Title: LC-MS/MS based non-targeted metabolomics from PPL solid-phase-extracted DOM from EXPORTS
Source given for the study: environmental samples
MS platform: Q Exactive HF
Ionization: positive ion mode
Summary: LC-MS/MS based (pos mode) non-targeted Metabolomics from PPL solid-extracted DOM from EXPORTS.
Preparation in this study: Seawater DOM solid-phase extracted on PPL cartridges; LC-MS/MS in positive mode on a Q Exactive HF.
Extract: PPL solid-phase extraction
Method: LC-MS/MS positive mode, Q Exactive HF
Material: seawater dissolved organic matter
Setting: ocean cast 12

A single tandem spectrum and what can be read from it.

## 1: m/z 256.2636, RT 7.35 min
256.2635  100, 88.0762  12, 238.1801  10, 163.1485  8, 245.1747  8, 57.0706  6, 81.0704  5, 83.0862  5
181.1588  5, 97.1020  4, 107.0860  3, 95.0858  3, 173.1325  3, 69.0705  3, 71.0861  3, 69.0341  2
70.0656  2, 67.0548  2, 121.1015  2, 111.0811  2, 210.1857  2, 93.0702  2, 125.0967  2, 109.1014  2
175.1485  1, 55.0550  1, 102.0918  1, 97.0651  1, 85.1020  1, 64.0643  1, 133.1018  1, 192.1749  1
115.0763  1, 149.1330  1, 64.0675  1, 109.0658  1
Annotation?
Likely formula C16H33NO ([M+H]+, ion C16H34NO+).
Peak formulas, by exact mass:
- 256.2635 precursor
- 125.0967 C8H13O+
- 121.1015 C9H13+
- 111.0811 C7H11O+
- 109.1014 C8H13+
- 107.0860 C8H11+
- 102.0918 C5H12NO+
- 97.1020 C7H13+
- 97.0651 C6H9O+
- 95.0858 C7H11+
- 93.0702 C7H9+
- 88.0762 C4H10NO+
- 85.1020 C6H13+
- 83.0862 C6H11+
- 81.0704 C6H9+
- 71.0861 C5H11+
- 70.0656 C4H8N+
- 69.0705 C5H9+
- 69.0341 C4H5O+
- 67.0548 C5H7+
- 57.0706 C4H9+
- 55.0550 C4H7+
